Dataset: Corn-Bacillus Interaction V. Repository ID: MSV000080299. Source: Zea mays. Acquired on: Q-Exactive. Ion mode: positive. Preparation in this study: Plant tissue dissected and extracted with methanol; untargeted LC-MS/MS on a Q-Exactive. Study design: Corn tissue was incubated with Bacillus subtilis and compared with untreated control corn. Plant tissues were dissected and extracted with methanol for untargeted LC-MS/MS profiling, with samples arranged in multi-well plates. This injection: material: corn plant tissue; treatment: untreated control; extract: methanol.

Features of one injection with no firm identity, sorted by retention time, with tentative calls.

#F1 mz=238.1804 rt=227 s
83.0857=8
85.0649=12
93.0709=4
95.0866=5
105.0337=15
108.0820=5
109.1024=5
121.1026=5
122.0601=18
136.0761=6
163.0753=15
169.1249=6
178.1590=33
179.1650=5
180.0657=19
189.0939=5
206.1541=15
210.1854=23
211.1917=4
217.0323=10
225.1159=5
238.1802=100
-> Likely formula C14H23NO2 ([M+H]+, ion C14H24NO2+).
Peaks:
238.1802 C14H24NO2+ (precursor)
210.1854 C13H24NO+ loss of CO
206.1541 C13H20NO+ loss of CH4O
178.1590 C12H20N+ loss of C2H4O2
136.0761 C8H10NO+
122.0601 C7H8NO+
105.0337 C7H5O+
95.0866 C7H11+
85.0649 C5H9O+
83.0857 C6H11+

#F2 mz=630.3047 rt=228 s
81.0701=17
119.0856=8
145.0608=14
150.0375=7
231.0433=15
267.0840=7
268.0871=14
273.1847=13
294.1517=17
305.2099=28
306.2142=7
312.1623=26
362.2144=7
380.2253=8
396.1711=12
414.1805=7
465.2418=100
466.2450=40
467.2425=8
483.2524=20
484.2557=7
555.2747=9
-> Small ions: 145.0608 C5H9N2O3+, 119.0856 C9H11+, 81.0701 C6H9+. No confident formula. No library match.

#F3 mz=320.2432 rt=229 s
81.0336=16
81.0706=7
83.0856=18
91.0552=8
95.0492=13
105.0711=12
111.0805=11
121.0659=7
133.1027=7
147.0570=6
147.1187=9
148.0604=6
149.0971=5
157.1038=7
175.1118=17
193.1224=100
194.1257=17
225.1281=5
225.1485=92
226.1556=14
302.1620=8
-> Formula candidates: C16H34NO5+, score 0.72. The first would be C16H33NO5 as [M+H]+. If C16H34NO5+: main product ions: 225.1485 C13H21O3+, 175.1118 C12H15O+, 149.0971 C10H13O+, 148.0604 C5H10NO4+, 111.0805 C7H11O+, 95.0492 C6H7O+, 91.0552 C7H7+, 83.0856 C6H11+, 81.0706 C6H9+, 81.0336 C5H5O+. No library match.

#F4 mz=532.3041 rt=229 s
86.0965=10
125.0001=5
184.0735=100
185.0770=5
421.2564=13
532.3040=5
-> A weak lead: PC 18:3, C26H46NO8P, [M+H]+.
Peaks:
532.3040 C26H47NO8P+ (precursor)
184.0735 C5H15NO4P+
125.0001 C2H6O4P+
86.0965 C5H12N+

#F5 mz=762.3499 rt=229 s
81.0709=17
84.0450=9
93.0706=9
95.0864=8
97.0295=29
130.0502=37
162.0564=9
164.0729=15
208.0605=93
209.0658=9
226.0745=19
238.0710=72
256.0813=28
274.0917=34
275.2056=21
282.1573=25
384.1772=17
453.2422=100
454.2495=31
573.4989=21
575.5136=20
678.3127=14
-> Small ions: 130.0502 C5H8NO3+, 95.0864 C7H11+, 93.0706 C7H9+, 84.0450 C4H6NO+, 81.0709 C6H9+. No confident formula. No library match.

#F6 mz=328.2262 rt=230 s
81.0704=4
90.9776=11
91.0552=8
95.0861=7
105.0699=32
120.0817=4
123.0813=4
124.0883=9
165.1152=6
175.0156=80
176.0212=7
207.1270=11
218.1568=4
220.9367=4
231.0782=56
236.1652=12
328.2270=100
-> Ion formula probably C19H31NNaO2+. Another ion of the same compound would help confirm this.

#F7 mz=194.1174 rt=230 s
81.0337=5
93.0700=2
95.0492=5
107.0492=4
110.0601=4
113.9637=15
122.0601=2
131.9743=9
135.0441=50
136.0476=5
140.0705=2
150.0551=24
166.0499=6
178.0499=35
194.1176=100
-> Likely formula C11H15NO2 ([M+H]+, ion C11H16NO2+).
Peaks:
194.1176 C11H16NO2+ (precursor)
150.0551 C8H8NO2+ loss of C3H8
140.0705 C7H10NO2+ loss of C4H6
135.0441 C8H7O2+ loss of C3H9N
122.0601 C7H8NO+ loss of C4H8O
110.0601 C6H8NO+ loss of C5H8O
107.0492 C7H7O+ loss of C4H9NO
95.0492 C6H7O+ loss of C5H9NO
93.0700 C7H9+
81.0337 C5H5O+

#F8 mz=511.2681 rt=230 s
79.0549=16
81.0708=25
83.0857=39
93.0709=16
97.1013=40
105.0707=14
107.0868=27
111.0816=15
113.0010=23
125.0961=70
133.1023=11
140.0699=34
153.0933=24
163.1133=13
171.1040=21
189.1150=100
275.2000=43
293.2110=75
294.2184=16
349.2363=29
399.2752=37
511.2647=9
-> Small ions: 105.0707 C8H9+, 97.1013 C7H13+, 93.0709 C7H9+, 83.0857 C6H11+, 81.0708 C6H9+, 79.0549 C6H7+. No confident formula. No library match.

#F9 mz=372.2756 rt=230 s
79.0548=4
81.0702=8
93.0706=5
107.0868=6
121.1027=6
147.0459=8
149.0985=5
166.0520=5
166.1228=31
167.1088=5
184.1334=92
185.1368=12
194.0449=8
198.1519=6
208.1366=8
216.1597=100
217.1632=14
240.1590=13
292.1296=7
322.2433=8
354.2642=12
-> Ion formula probably C20H38NO5+. This scan alone may not settle the call.
Peaks:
354.2642 C20H36NO4+ loss of H2O
240.1590 C13H22NO3+
216.1597 C11H22NO3+
184.1334 C10H18NO2+
166.1228 C10H16NO+
93.0706 C7H9+
81.0702 C6H9+
79.0548 C6H7+

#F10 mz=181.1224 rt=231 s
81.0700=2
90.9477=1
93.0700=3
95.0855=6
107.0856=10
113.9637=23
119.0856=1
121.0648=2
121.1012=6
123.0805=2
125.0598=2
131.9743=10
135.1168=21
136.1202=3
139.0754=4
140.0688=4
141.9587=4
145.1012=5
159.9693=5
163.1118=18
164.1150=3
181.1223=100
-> Likely formula C11H16O2 ([M+H]+, ion C11H17O2+).
Peaks:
181.1223 C11H17O2+ (precursor)
163.1118 C11H15O+ loss of H2O
145.1012 C11H13+ loss of 2 H2O
139.0754 C8H11O2+ loss of C3H6
135.1168 C10H15+ loss of CH2O2
125.0598 C7H9O2+ loss of C4H8
123.0805 C8H11O+ loss of C3H6O
121.1012 C9H13+ loss of C2H4O2
121.0648 C8H9O+ loss of C3H8O
119.0856 C9H11+ loss of C2H6O2
107.0856 C8H11+ loss of C3H6O2
95.0855 C7H11+ loss of C4H6O2
93.0700 C7H9+ loss of C4H8O2
81.0700 C6H9+

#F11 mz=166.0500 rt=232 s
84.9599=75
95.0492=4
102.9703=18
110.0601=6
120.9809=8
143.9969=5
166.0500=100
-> Probably not a sample metabolite as such: calcium adduct ion, CaC2H12N3O3+.

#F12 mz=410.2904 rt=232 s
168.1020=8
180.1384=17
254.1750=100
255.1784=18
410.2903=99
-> Ion formula probably C23H40NO5+. This scan alone may not settle the call.
Peaks:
410.2903 C23H40NO5+ (precursor)
254.1750 C14H24NO3+
180.1384 C11H18NO+
168.1020 C9H14NO2+

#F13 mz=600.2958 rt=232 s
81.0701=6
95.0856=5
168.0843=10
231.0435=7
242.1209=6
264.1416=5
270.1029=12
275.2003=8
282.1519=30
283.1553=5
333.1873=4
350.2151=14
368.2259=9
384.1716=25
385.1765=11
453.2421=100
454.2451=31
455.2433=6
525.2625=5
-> Ion formula probably C28H46N3O9S+. Another ion of the same compound would help confirm this.
Peaks:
525.2625 C26H41N2O7S+ loss of C2H5NO2
453.2421 C23H37N2O5S+
384.1716 C18H28N2O5S+•
350.2151 C20H32NO2S+
282.1519 C15H24NO2S+
275.2003 C18H27O2+
270.1029 C18H12N3+
264.1416 C15H22NOS+
242.1209 C12H20NO2S+
168.0843 C9H14NS+
95.0856 C7H11+
81.0701 C6H9+

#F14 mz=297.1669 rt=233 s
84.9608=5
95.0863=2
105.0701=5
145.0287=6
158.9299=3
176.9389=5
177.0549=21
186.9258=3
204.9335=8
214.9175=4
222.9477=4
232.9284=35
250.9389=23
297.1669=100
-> Reads as inorganic or metal-containing ion.

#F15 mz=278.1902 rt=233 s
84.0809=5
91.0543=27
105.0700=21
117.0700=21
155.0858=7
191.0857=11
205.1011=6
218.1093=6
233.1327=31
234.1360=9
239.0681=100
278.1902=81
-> Composition C20H24N+; not identified further.
Peaks:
278.1902 C20H24N+ (precursor)
233.1327 C18H17+ loss of C2H7N
205.1011 C16H13+ loss of C4H11N
191.0857 C15H11+ loss of C5H13N
155.0858 C12H11+
117.0700 C9H9+
105.0700 C8H9+
91.0543 C7H7+
84.0809 C5H10N+
